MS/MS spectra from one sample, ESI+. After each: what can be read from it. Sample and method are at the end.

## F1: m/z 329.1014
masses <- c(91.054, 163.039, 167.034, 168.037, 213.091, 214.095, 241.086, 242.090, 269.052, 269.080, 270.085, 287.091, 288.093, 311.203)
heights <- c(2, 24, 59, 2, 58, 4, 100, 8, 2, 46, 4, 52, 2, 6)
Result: [M+H]+ of C18H16O6, probably Alpinone 3-acetate, COc1cc(O)c2c(c1)OC(c1ccccc1)C(OC(C)=O)C2=O. Class: Flavonoids. Observed at 331 s.
Structure candidates for C18H16O6 [M+H]+, most likely first: Alpinone 3-acetate, COc1cc(O)c2c(c1)OC(c1ccccc1)C(OC(C)=O)C2=O: 0.71 | none of these: 0.29
Peaks: m/z 287.091 C16H15O5+ loss of C2H2O | m/z 269.080 C16H13O4+ (*C1C(=O)c2c(O)cc(OC)cc2OC1c1ccccc1) | m/z 241.086 C15H13O3+ loss of C3H4O3 | m/z 213.091 C14H13O2+ | m/z 167.034 C8H7O4+ | m/z 163.039 C9H7O3+

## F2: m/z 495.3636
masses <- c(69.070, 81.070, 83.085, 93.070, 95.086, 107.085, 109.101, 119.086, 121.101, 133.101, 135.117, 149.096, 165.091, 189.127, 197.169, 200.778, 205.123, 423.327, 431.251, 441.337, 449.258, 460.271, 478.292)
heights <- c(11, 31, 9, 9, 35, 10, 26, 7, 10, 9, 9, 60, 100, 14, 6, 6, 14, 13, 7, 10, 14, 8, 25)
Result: By mass alone: 149.096 C10H13O+, 135.117 C10H15+, 133.101 C10H13+, 121.101 C9H13+, 119.086 C9H11+, 109.101 C8H13+, 107.085 C8H11+, 95.086 C7H11+, 93.070 C7H9+, 83.085 C6H11+, 81.070 C6H9+, 69.070 C5H9+. Formula candidates: C24H51N2O8+ (75% of fragment height). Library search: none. Observed at 340 s.

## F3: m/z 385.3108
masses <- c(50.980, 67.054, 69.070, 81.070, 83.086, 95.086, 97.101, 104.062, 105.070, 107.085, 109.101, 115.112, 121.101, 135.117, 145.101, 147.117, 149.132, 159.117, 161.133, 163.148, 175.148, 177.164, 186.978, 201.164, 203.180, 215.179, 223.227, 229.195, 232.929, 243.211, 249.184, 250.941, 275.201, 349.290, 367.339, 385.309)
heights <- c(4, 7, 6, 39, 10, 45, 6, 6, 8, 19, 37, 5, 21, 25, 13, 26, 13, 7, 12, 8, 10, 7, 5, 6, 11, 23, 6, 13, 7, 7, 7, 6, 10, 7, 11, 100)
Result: Likely CCOC(=O)CCC(C)C1CCC2C3CCC4CC(O)CCC4(C)C3CC(O)C12C or a close isomer (C26H44O4, [M+H-2H2O]+). Class: Steroids and steroid derivatives. Observed at 385 s.
Structure candidates for C26H44O4 [M+H-2H2O]+, most likely first: CCOC(=O)CCC(C)C1CCC2C3CCC4CC(O)CCC4(C)C3CC(O)C12C: 0.35 | CCC1(O)CC2CC(O)CCC2(C)C2CCC3(C)C(C(C)CCC(=O)O)CCC3C21: 0.12 | CCOC1CCC2(C)C(C1)CC(O)C1C2CCC2(C)C(C(C)CCC(=O)O)CCC12: 0.05 | CCOC(=O)CCC(C)C1CCC2C3CC(O)C4CC(O)CCC4(C)C3CCC12C: 0.04 | CC(CCCCC(=O)O)C1CCC2C1C(C)CC1C2C(O)CC2CC(O)CCC21C: 0.04 | none of these: 0.40
Peaks: m/z 385.309 precursor | m/z 349.290 C26H37+ loss of 2 H2O | m/z 275.201 C18H27O2+ | m/z 249.184 C16H25O2+ | m/z 243.211 C18H27+ | m/z 229.195 C17H25+ | m/z 215.179 C16H23+ | m/z 203.180 C15H23+ | m/z 201.164 C15H21+ | m/z 177.164 C13H21+ | m/z 175.148 C13H19+ | m/z 163.148 C12H19+ | m/z 161.133 C12H17+ | m/z 159.117 C12H15+ | m/z 149.132 C11H17+ | m/z 147.117 C11H15+ | m/z 145.101 C11H13+ | m/z 135.117 C10H15+ | m/z 121.101 C9H13+ | m/z 115.112 C7H15O+ | m/z 109.101 C8H13+ | m/z 107.085 C8H11+ | m/z 105.070 C8H9+ | m/z 104.062 C8H8+• | m/z 97.101 C7H13+ | m/z 95.086 C7H11+ | m/z 83.086 C6H11+ | m/z 81.070 C6H9+ | m/z 69.070 C5H9+ | m/z 67.054 C5H7+

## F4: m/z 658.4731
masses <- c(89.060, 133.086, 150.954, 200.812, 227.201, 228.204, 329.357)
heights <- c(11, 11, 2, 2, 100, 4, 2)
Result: Likely CCCCCCCCCCCC(=O)OCCOCCOCCOCCOCCOCCOCCOCCOCCOCCO or a close isomer (C32H64O12, [M+NH4]+). Class: Fatty Acyls. Observed at 396 s.
Structure candidates for C32H64O12 [M+NH4]+, most likely first: CCCCCCCCCCCC(=O)OCCOCCOCCOCCOCCOCCOCCOCCOCCOCCO: 0.75 | none of these: 0.25
Peaks: m/z 227.201 C14H27O2+ | m/z 133.086 C6H13O3+ | m/z 89.060 C4H9O2+

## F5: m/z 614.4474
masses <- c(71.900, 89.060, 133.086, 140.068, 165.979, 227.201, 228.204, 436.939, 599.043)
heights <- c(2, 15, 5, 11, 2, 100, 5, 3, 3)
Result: Likely CCCCCCCCCCCC(=O)OCCOCCOCCOCCOCCOCCOCCOCCOCCO or a close isomer (C30H60O11, [M+NH4]+). Class: Fatty Acyls. Observed at 397 s.
Structure candidates for C30H60O11 [M+NH4]+, most likely first: CCCCCCCCCCCC(=O)OCCOCCOCCOCCOCCOCCOCCOCCOCCO: 0.71 | none of these: 0.29
Peaks: m/z 227.201 C14H27O2+ | m/z 133.086 C6H13O3+ | m/z 89.060 C4H9O2+

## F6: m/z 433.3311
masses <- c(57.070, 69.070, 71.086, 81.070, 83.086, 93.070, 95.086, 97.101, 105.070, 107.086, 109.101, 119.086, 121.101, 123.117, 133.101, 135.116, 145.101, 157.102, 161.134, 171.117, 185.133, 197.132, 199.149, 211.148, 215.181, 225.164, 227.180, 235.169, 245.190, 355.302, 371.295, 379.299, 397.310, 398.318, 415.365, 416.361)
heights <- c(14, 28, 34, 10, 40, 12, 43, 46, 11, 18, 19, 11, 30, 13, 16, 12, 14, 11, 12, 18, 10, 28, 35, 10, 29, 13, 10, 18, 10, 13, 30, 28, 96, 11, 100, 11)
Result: The ion is C27H45O4+. This scan alone may not settle the call. Observed at 414 s.
Peaks: m/z 398.318 C27H42O2+• | m/z 397.310 C27H41O2+ loss of 2 H2O | m/z 379.299 C27H39O+ loss of 3 H2O | m/z 371.295 C25H39O2+ loss of C2H6O2 | m/z 245.190 C17H25O+ | m/z 235.169 C15H23O2+ | m/z 227.180 C17H23+ | m/z 225.164 C17H21+ | m/z 211.148 C16H19+ | m/z 199.149 C15H19+ | m/z 197.132 C15H17+ | m/z 185.133 C14H17+ | m/z 171.117 C13H15+ | m/z 157.102 C12H13+ | m/z 145.101 C11H13+ | m/z 135.116 C10H15+ | m/z 133.101 C10H13+ | m/z 123.117 C9H15+ | m/z 121.101 C9H13+ | m/z 119.086 C9H11+ | m/z 109.101 C8H13+ | m/z 107.086 C8H11+ | m/z 105.070 C8H9+ | m/z 97.101 C7H13+ | m/z 95.086 C7H11+ | m/z 93.070 C7H9+ | m/z 83.086 C6H11+ | m/z 81.070 C6H9+ | m/z 71.086 C5H11+ | m/z 69.070 C5H9+ | m/z 57.070 C4H9+

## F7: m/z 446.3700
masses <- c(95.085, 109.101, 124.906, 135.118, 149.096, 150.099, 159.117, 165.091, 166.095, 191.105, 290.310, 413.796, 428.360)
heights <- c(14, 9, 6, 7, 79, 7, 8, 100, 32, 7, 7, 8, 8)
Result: Ion formula probably C29H49O3+. What was isolated is the M+1 isotope of that ion. Observed at 420 s.

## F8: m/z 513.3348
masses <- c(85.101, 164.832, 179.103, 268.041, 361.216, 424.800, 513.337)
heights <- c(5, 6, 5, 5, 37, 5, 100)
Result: By mass alone: 85.101 C6H13+. Formula candidates: C27H49N2O5S+ (73% of fragment height). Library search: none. Observed at 453 s.

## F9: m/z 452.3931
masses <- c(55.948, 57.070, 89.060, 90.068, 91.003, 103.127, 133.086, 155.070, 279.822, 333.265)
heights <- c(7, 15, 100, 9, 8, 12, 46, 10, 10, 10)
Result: C24H54NO6+; most likely C24H50O6 as [M+NH4]+. No structure assigned. This scan alone may not settle the call. Observed at 464 s.
Structure candidates for C24H50O6 [M+NH4]+, most likely first: CCCCCCCCCCCCCCOCCOCCOCCOCCOCCO: 0.46 | none of these: 0.54
Peaks: m/z 155.070 C8H11O3+ | m/z 91.003 C2H3O4+ | m/z 57.070 C4H9+

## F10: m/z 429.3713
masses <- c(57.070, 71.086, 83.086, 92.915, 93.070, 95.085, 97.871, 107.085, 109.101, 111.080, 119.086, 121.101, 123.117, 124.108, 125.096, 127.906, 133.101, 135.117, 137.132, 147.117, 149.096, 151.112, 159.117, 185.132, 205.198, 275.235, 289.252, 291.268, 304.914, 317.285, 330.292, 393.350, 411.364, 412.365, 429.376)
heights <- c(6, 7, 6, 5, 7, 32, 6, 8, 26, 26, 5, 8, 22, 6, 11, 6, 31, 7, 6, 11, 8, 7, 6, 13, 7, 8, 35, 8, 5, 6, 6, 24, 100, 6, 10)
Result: C29H49O2+; most likely C29H48O2 as [M+H]+. No structure assigned. Class: Steroids and steroid derivatives. Observed at 466 s.
Peaks: m/z 429.376 precursor | m/z 393.350 C29H45+ loss of 2 H2O | m/z 317.285 C22H37O+ | m/z 291.268 C20H35O+ | m/z 289.252 C20H33O+ | m/z 185.132 C14H17+ | m/z 159.117 C12H15+ | m/z 151.112 C10H15O+ | m/z 149.096 C10H13O+ | m/z 147.117 C11H15+ | m/z 137.132 C10H17+ | m/z 135.117 C10H15+ | m/z 133.101 C10H13+ | m/z 125.096 C8H13O+ | m/z 123.117 C9H15+ | m/z 121.101 C9H13+ | m/z 119.086 C9H11+ | m/z 111.080 C7H11O+ | m/z 109.101 C8H13+ | m/z 107.085 C8H11+ | m/z 95.085 C7H11+ | m/z 93.070 C7H9+ | m/z 83.086 C6H11+ | m/z 71.086 C5H11+ | m/z 57.070 C4H9+

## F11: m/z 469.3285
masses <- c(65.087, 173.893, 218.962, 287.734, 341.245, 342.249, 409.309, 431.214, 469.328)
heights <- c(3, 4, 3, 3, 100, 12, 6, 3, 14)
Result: Formula candidates: C23H50O7P+ (50% of fragment height). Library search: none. Observed at 526 s.

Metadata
Organism: Rattus norvegicus
Acquired on: maXis
Study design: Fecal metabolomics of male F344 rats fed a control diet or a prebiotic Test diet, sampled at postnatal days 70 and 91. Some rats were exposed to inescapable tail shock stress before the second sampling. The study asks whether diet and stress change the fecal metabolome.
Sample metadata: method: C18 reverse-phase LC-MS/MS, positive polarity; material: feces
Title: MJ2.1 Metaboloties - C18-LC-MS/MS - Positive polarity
